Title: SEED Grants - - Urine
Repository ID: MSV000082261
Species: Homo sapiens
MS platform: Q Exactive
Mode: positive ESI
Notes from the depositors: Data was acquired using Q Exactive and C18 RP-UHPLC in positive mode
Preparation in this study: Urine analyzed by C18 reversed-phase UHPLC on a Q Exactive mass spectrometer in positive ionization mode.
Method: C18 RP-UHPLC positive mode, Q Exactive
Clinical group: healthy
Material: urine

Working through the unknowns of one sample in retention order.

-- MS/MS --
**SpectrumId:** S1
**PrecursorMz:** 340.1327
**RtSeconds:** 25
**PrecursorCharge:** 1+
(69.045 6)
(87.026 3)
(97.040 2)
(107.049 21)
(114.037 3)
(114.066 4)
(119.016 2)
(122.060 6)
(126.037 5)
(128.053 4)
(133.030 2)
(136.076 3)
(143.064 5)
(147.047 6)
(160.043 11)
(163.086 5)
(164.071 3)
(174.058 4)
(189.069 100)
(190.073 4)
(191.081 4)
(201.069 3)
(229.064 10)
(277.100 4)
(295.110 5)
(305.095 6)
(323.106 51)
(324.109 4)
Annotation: Tentatively CC1(C)SC(CNC(=O)C(N)c2ccc(O)cc2)NC1C(=O)O (C15H21N3O4S, [M+H]+). Confidence 0.61.
Possible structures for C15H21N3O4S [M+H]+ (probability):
61% CC1(C)SC(CNC(=O)C(N)c2ccc(O)cc2)NC1C(=O)O
39% not listed
Assigned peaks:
323.106 C15H19N2O4S+
305.095 C15H17N2O3S+
295.110 C14H19N2O3S+
229.064 C9H13N2O3S+
191.081 C10H11N2O2+
189.069 C7H13N2O2S+
174.058 C7H12NO2S+
163.086 C9H11N2O+
160.043 C6H10NO2S+
147.047 C6H11O2S+
143.064 C6H11N2S+
128.053 C6H10NS+
126.037 C6H8NS+
122.060 C7H8NO+
114.066 C4H8N3O+
107.049 C7H7O+
69.045 C3H5N2+

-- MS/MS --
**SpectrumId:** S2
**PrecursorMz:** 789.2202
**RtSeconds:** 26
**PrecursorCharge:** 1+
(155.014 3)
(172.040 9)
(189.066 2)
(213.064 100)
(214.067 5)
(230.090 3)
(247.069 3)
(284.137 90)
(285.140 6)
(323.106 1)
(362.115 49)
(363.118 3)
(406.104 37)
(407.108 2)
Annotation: Tentative composition C32H42N6NaO12S2+. Another ion of the same compound would help confirm this. Confidence 0.88.
Assigned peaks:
213.064 C10H10N2NaO2+
172.040 C5H11NNaO2S+

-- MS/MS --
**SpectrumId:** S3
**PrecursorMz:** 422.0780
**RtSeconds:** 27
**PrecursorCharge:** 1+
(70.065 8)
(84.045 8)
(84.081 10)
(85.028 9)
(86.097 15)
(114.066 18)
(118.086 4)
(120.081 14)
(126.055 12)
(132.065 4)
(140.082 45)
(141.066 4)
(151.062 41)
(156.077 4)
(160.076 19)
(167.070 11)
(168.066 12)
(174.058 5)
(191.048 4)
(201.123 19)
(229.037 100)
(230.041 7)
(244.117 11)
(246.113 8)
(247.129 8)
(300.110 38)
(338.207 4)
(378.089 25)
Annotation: Tentative composition C16H21KN3O6S+. Another ion of the same compound would help confirm this. Confidence 0.60.
Assigned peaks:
378.089 C15H21KN3O4S+
300.110 C14H19KN3O2+
247.129 C10H19N2O5+
246.113 C14H16NO3+
244.117 C11H18NO5+
229.037 C10H10KN2O2+
201.123 C9H17N2O3+
174.058 C7H12NO2S+
168.066 C8H10NO3+
167.070 C9H11O3+
160.076 C10H10NO+
141.066 C6H9N2O2+
140.082 C6H10N3O+
126.055 C6H8NO2+
120.081 C8H10N+
114.066 C4H8N3O+
86.097 C5H12N+
85.028 C4H5O2+
84.081 C5H10N+
84.045 C4H6NO+
70.065 C4H8N+

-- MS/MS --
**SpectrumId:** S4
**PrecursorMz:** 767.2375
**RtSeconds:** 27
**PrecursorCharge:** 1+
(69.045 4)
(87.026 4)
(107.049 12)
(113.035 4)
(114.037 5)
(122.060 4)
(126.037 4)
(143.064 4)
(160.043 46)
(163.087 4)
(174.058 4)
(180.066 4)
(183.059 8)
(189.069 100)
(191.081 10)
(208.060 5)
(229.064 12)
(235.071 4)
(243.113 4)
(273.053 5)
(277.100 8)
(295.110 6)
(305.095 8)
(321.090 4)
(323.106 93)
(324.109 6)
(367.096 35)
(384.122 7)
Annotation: Tentative composition C32H43N6O12S2+. Class: Carboxylic acids and derivatives. Confidence 0.90.
Possible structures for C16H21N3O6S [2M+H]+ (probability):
30% amoxicilloic acid, CC1(C)SC(C(NC(=O)C(N)c2ccc(O)cc2)C(=O)O)NC1C(=O)O
6% CC(C)(S)C(N=CC(NC(=O)C(N)c1ccc(O)cc1)C(=O)O)C(=O)O
64% not listed
Assigned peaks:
208.060 C10H10NO4+
191.081 C10H11N2O2+
183.059 C8H11N2OS+
180.066 C9H10NO3+
174.058 C7H12NO2S+
163.087 C9H11N2O+
160.043 C6H10NO2S+
143.064 C6H11N2S+
126.037 C6H8NS+
122.060 C7H8NO+
114.037 C5H8NS+
113.035 C4H5N2O2+
107.049 C7H7O+

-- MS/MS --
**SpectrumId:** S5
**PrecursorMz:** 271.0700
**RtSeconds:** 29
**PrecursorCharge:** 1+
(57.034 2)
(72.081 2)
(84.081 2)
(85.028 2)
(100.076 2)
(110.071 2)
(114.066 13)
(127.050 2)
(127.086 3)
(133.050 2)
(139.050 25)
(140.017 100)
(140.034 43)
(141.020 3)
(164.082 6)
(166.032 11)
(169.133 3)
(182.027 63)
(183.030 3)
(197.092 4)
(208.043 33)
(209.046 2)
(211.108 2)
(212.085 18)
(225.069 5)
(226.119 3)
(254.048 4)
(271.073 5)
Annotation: Low-mass fragments fit 140.034 C6H6NO3+, 139.050 C6H7N2O2+. No confident formula. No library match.

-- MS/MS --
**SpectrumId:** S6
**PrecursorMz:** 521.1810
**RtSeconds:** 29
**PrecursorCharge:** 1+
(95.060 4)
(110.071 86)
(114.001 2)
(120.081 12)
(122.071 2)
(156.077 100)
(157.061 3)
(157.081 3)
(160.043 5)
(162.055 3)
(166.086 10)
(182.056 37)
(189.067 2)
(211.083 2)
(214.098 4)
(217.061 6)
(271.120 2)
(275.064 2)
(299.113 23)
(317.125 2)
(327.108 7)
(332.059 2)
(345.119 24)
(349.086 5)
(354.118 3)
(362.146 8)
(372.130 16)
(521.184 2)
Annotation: C22H29N6O7S+; most likely C22H28N6O7S as [M+H]+. No structure assigned. Confidence 0.80.
Assigned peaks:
521.184 precursor
372.130 C17H18N5O5+
362.146 C16H20N5O5+
349.086 C16H17N2O5S+
182.056 C7H8N3O3+
166.086 C9H12NO2+
160.043 C6H10NO2S+
156.077 C6H10N3O2+
120.081 C8H10N+
110.071 C5H8N3+

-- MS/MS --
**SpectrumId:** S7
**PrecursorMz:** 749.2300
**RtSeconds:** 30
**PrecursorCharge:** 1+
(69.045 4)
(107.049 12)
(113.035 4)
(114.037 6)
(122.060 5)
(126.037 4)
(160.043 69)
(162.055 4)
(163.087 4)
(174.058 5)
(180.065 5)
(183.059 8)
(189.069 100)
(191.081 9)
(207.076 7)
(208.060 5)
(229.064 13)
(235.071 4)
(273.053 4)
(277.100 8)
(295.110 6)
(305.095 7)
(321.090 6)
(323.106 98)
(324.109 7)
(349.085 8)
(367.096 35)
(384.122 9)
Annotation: Ranked ion formulas (unconfirmed): C27H45N2O20S+ 0.49; C24H49N2O20S2+ 0.48. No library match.

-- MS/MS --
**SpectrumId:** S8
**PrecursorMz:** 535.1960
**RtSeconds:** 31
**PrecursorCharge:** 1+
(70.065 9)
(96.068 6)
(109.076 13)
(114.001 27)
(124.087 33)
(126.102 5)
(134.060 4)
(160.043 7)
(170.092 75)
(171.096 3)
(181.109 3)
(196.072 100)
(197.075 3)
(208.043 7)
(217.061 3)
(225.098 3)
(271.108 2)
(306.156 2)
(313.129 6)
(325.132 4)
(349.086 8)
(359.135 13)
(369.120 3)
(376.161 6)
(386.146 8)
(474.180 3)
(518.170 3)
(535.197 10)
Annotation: Low-mass fragments fit 126.102 C6H12N3+, 109.076 C6H9N2+, 70.065 C4H8N+. Ranked ion formulas (unconfirmed): C23H31N6O7S+ 0.28. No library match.

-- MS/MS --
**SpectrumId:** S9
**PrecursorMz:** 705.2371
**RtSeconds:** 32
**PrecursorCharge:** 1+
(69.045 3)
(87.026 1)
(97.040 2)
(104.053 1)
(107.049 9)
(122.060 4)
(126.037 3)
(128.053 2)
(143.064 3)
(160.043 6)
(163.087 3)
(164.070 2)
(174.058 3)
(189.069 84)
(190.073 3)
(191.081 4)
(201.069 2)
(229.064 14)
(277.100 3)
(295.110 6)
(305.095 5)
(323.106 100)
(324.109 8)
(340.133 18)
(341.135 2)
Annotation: Tentative composition C31H41N6O9S2+. Class: Carboxylic acids and derivatives. Confidence 0.90.
Assigned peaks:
191.081 C10H11N2O2+
160.043 C6H10NO2S+
107.049 C7H7O+

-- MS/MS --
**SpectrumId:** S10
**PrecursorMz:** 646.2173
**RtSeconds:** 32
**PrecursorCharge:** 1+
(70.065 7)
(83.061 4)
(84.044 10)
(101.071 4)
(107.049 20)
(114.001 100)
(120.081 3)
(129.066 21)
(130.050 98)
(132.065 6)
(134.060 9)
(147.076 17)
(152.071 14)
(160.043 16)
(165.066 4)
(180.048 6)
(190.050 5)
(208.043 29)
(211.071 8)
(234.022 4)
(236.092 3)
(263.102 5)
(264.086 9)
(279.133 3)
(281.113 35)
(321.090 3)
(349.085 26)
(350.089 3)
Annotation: Low-mass fragments fit 152.071 C8H10NO2+, 147.076 C5H11N2O3+, 132.065 C5H10NO3+, 130.050 C5H8NO3+, 129.066 C5H9N2O2+, 84.044 C4H6NO+, 70.065 C4H8N+. No confident formula. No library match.

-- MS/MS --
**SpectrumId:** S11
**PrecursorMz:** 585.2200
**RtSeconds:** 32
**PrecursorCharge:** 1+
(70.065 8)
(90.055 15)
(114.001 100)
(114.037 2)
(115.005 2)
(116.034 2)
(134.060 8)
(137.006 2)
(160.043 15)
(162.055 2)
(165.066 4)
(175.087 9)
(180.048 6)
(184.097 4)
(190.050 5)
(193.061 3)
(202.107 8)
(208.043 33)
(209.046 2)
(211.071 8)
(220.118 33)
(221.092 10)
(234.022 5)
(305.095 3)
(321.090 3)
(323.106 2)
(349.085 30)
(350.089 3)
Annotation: Low-mass fragments fit 90.055 C3H8NO2+, 70.065 C4H8N+. No confident formula. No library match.

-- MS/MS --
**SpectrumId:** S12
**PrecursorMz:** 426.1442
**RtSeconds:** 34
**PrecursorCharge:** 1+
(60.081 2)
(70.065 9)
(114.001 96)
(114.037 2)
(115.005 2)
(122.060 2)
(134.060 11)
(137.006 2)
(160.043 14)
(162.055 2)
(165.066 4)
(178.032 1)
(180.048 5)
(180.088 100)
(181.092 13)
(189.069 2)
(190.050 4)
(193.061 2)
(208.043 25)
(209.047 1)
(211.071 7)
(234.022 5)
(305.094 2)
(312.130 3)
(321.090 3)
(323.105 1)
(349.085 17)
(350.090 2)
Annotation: Tentative composition C17H24N5O6S+. Confidence 0.82.
Assigned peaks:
349.085 C16H17N2O5S+
234.022 C11H8NO3S+
211.071 C9H11N2O4+
208.043 C10H10NO2S+
190.050 C10H8NO3+
180.088 C7H10N5O+
180.048 C9H10NOS+
165.066 C8H9N2O2+
160.043 C6H10NO2S+
134.060 C8H8NO+
114.001 C4H4NOS+
70.065 C4H8N+

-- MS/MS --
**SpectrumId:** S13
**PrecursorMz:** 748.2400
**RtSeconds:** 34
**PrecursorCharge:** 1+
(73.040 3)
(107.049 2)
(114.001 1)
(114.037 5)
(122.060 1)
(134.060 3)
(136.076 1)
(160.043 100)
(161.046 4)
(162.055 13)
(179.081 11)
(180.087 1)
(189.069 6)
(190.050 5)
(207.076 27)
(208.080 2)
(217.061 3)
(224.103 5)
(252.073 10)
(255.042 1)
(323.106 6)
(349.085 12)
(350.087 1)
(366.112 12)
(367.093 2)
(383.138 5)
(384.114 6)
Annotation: C32H42N7O10S2+; most likely C32H38N6O10S2 as [M+NH4]+. No structure assigned. Class: Peptidomimetics. Confidence 0.75.
Possible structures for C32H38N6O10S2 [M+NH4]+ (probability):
38% CC1(C)SC(C(NC(=O)C(N)c2ccc(O)cc2)C(=O)NC(C(=O)NC2C(=O)N3C2SC(C)(C)C3C(=O)O)c2ccc(O)cc2)NC1C(=O)O
3% CC1(C)SC(C(NC(=O)C(N)c2ccc(O)cc2)C(=O)N(C(C(N)=O)c2ccc(O)cc2)C2C(=O)N3C2SC(C)(C)C3C(=O)O)NC1C(=O)O
59% not listed
Assigned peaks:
224.103 C10H14N3O3+
207.076 C10H11N2O3+
179.081 C9H11N2O2+
160.043 C6H10NO2S+
114.037 C5H8NS+

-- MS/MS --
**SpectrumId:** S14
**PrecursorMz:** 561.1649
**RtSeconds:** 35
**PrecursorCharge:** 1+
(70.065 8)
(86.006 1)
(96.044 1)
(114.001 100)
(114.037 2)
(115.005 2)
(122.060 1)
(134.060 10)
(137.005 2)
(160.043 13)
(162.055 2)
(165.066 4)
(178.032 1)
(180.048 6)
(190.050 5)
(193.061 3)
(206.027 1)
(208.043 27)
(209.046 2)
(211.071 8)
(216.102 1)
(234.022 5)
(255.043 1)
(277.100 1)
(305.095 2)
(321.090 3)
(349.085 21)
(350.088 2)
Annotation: Tentative composition C25H29N4O9S+. Class: Peptidomimetics. Confidence 0.67.
Possible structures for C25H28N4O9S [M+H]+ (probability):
7% CC1(C)SC2C(NC(=O)C(Nc3c(O)ccc(O)c3C(=O)NCCO)c3ccc(O)cc3)C(=O)N2C1C(=O)O
7% CC1(C)SC2C(NC(=O)C(Nc3cc(O)c(C(=O)NCCO)cc3O)c3ccc(O)cc3)C(=O)N2C1C(=O)O
86% not listed
Assigned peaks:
234.022 C11H8NO3S+
211.071 C9H11N2O4+
208.043 C10H10NO2S+
190.050 C10H8NO3+
180.048 C9H10NOS+
165.066 C8H9N2O2+
160.043 C6H10NO2S+
134.060 C8H8NO+
114.001 C4H4NOS+
70.065 C4H8N+

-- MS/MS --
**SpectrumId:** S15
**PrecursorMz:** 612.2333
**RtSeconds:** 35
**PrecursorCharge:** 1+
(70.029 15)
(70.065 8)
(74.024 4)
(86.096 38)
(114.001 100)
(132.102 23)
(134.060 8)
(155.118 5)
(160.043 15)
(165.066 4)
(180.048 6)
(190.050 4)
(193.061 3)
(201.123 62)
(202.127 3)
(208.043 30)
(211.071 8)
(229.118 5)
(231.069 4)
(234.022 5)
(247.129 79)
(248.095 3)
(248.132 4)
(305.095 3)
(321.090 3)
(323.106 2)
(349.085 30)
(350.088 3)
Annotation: Low-mass fragments fit 86.096 C5H12N+, 70.065 C4H8N+, 70.029 C3H4NO+. No confident formula. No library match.

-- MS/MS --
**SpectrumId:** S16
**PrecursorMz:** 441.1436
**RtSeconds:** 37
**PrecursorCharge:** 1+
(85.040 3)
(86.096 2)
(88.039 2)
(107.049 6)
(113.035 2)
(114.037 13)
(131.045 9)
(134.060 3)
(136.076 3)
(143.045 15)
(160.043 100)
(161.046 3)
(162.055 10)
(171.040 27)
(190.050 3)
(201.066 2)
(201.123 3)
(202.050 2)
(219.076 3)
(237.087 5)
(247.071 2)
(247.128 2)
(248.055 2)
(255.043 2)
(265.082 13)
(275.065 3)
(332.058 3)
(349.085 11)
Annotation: Tentative composition C18H25N4O7S+. Confidence 0.89.
Possible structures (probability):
6% CC1(C)SC(C(NC(=O)C(N)c2ccc(O)cc2)C(=O)NCC(=O)O)NC1C(=O)O as [M+H]+ (in silico)
5% CC1(C)SC2C(NC(=O)C(NCC(=O)O)c3ccc(O)cc3)C(=O)N2C1C(=O)O as [M+NH4]+ (in silico)
3% CC1(C)SC2C(NC(=O)C(NC(=O)CO)c3ccc(O)cc3)C(=O)N2C1C(=O)O as [M+NH4]+ (in silico)
86% not listed
Assigned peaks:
349.085 C16H17N2O5S+
265.082 C12H13N2O5+
237.087 C11H13N2O4+
171.040 C6H7N2O4+
162.055 C9H8NO2+
160.043 C6H10NO2S+
143.045 C5H7N2O3+
131.045 C4H7N2O3+
114.037 C5H8NS+
107.049 C7H7O+

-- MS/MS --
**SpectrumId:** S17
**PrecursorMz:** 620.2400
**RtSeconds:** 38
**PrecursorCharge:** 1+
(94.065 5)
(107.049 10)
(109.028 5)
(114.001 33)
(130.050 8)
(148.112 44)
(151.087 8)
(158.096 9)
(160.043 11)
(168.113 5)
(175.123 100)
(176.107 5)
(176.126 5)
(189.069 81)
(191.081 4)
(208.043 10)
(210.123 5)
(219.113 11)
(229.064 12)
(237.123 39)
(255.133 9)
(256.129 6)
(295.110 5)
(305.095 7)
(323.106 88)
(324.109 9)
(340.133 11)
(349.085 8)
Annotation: Low-mass fragments fit 158.096 C11H12N+, 151.087 C8H11N2O+, 148.112 C10H14N+, 130.050 C5H8NO3+. No confident formula. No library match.

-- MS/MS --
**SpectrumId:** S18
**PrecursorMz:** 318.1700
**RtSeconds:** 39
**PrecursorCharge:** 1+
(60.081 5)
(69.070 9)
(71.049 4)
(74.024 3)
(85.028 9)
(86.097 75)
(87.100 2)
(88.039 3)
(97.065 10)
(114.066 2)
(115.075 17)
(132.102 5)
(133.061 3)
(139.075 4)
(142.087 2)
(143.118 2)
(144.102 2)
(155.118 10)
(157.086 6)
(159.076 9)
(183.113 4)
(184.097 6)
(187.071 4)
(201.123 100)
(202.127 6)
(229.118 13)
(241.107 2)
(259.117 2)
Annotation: Tentative composition C18H24NO4+.

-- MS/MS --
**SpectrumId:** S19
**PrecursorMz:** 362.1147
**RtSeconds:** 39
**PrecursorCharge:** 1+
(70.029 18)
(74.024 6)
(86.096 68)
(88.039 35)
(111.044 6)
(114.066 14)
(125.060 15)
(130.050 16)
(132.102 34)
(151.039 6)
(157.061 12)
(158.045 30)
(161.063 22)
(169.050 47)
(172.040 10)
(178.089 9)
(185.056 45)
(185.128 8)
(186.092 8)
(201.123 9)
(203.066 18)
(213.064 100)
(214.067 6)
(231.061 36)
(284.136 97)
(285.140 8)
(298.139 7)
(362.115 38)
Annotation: Low-mass fragments fit 157.061 C6H9N2O3+, 130.050 C5H8NO3+, 88.039 C3H6NO2+, 86.096 C5H12N+, 74.024 C2H4NO2+, 70.029 C3H4NO+. No confident formula. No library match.
